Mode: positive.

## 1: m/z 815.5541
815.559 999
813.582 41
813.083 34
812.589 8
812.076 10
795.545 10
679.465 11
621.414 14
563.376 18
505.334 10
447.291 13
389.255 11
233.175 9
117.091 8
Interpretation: Neutral losses: HF to 795.545. By mass alone: 117.091 C6H13O2+. No formula scored well. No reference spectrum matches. Elutes at 512 s.

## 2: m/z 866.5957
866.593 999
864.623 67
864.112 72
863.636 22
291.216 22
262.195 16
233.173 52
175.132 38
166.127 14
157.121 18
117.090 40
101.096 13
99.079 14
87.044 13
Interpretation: By mass alone: 101.096 C6H13O+, 87.044 C4H7O2+. No formula scored well. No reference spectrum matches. Elutes at 513 s.

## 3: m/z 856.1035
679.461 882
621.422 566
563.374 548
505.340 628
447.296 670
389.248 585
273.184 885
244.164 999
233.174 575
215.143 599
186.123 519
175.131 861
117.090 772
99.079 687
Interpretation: No formula scored well. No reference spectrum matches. Elutes at 513 s.

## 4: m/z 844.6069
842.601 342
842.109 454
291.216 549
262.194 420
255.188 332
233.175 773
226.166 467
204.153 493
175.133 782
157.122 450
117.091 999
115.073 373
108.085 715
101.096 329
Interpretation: By mass alone: 117.091 C6H13O2+, 101.096 C6H13O+. No formula scored well. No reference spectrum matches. Elutes at 513 s.

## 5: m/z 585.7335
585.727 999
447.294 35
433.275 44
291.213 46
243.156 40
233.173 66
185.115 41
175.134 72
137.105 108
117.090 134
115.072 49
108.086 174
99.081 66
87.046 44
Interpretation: No formula scored well. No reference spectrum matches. Elutes at 513 s.

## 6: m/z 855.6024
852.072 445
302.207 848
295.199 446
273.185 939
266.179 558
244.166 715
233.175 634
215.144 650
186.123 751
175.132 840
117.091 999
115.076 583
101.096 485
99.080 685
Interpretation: By mass alone: 117.091 C6H13O2+, 115.076 C6H11O2+, 101.096 C6H13O+, 99.080 C6H11O+. No formula scored well. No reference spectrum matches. Elutes at 514 s.

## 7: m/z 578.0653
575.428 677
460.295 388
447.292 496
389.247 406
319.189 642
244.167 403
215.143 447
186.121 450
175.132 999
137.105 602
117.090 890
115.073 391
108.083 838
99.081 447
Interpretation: By mass alone: 99.081 C6H11O+. No formula scored well. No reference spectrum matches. Elutes at 514 s.

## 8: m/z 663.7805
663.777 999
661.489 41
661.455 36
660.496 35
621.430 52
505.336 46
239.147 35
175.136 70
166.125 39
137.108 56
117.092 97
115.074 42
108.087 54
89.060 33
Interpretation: By mass alone: 137.108 C8H13N2+, 89.060 C4H9O2+. No formula scored well. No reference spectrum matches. Elutes at 514 s.

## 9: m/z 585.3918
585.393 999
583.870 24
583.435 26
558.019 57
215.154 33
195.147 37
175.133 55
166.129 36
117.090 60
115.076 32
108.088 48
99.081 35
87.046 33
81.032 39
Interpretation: By mass alone: 115.076 C6H11O2+. No formula scored well. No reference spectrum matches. Elutes at 515 s.

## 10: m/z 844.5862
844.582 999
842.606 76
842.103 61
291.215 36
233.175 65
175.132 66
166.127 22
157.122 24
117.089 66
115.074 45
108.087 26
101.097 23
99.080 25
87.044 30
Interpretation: Best ion formula, uncertain: C47H84NNaO8P+. This ion alone may not settle the call. Confidence 0.64. Elutes at 516 s.
Peaks: 87.044 C4H7O2+; 99.080 C6H11O+; 101.097 C6H13O+; 115.074 C6H11O2+; 157.122 C9H17O2+; 175.132 C9H19O3+; 233.175 C12H25O4+; 291.215 C15H31O5+; 844.582 C47H84NNaO8P+ precursor

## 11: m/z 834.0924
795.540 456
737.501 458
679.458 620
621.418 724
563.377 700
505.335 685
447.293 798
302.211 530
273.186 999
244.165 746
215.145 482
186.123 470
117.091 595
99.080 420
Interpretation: By mass alone: 117.091 C6H13O2+. No formula scored well. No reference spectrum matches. Elutes at 516 s.

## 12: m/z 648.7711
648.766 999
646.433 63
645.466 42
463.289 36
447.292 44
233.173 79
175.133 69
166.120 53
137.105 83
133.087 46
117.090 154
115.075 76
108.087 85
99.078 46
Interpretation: By mass alone: 115.075 C6H11O2+. No formula scored well. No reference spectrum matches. Elutes at 516 s.

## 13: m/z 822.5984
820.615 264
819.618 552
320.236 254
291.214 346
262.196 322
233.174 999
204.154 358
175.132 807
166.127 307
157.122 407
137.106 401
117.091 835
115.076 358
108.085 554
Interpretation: Best ion formula, uncertain: C47H85NO8P+. A better scan would help confirm this. Elutes at 516 s.

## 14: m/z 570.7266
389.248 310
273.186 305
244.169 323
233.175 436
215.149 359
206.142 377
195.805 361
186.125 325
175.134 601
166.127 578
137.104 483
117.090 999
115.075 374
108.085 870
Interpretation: By mass alone: 115.075 C6H11O2+. No formula scored well. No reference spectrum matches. Elutes at 517 s.

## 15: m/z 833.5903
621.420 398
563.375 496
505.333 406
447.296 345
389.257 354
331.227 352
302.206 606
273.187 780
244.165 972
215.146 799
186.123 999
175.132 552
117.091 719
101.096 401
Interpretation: By mass alone: 117.091 C6H13O2+, 101.096 C6H13O+. No formula scored well. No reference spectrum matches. Elutes at 517 s.

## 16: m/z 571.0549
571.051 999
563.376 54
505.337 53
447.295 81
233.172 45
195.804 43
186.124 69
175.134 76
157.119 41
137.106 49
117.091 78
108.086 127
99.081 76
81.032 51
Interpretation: By mass alone: 117.091 C6H13O2+. No formula scored well. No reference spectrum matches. Elutes at 518 s.

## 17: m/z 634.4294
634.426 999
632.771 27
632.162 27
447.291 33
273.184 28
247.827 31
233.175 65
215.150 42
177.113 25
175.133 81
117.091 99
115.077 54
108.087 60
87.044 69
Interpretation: By mass alone: 117.091 C6H13O2+, 87.044 C4H7O2+. No formula scored well. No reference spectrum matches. Elutes at 518 s.

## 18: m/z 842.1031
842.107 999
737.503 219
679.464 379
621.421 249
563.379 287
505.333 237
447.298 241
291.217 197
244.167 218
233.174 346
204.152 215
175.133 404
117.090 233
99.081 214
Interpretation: By mass alone: 99.081 C6H11O+. No formula scored well. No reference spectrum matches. Elutes at 519 s.

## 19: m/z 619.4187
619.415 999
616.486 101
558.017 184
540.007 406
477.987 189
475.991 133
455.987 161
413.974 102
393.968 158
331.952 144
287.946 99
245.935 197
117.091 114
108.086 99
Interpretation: By mass alone: 117.091 C6H13O2+. No formula scored well. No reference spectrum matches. Elutes at 519 s.

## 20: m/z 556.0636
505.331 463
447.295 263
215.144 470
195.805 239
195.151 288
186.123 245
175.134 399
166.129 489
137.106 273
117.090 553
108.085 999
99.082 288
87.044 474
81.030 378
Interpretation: By mass alone: 117.090 C6H13O2+, 87.044 C4H7O2+. No formula scored well. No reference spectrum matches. Elutes at 519 s.

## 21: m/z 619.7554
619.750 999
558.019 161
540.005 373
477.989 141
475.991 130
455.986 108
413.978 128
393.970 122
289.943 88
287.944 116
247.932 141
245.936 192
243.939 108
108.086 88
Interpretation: Likely inorganic or metal-containing ion. A better scan would help confirm this. Confidence 0.78. Elutes at 520 s.

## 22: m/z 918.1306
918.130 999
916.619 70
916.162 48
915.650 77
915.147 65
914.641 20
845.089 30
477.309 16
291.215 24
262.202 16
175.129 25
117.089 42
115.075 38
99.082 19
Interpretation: By mass alone: 115.075 C6H11O2+. No formula scored well. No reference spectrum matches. Elutes at 520 s.

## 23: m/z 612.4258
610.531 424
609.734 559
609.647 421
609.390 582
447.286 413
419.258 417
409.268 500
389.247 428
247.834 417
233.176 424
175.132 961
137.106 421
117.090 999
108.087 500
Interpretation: By mass alone: 137.106 C8H13N2+. No formula scored well. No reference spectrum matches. Elutes at 520 s.

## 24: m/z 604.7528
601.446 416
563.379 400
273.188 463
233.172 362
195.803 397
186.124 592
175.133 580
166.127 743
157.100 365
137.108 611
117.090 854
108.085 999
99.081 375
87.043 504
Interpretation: By mass alone: 157.100 C12H13+, 99.081 C6H11O+, 87.043 C4H7O2+. No formula scored well. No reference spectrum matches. Elutes at 521 s.

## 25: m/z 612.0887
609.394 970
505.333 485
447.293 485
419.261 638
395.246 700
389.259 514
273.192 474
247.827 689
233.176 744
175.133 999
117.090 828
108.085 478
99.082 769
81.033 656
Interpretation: No formula scored well. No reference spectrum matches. Elutes at 522 s.

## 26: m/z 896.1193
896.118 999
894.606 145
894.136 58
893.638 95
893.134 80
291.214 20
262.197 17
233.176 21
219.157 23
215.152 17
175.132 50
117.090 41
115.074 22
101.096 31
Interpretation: By mass alone: 117.090 C6H13O2+, 101.096 C6H13O+. No formula scored well. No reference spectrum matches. Elutes at 522 s.

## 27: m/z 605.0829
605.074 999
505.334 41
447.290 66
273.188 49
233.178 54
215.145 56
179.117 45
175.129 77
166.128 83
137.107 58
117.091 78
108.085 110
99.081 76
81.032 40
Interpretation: By mass alone: 137.107 C8H13N2+, 117.091 C6H13O2+. No formula scored well. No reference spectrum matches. Elutes at 523 s.

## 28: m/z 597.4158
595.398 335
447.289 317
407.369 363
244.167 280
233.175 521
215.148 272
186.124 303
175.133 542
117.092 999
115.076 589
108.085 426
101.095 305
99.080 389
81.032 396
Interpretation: By mass alone: 115.076 C6H11O2+, 99.080 C6H11O+. No formula scored well. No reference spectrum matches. Elutes at 523 s.

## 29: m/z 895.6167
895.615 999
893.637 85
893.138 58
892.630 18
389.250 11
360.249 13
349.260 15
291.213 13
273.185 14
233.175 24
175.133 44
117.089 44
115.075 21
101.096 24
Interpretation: By mass alone: 115.075 C6H11O2+, 101.096 C6H13O+. No formula scored well. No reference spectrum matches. Elutes at 523 s.
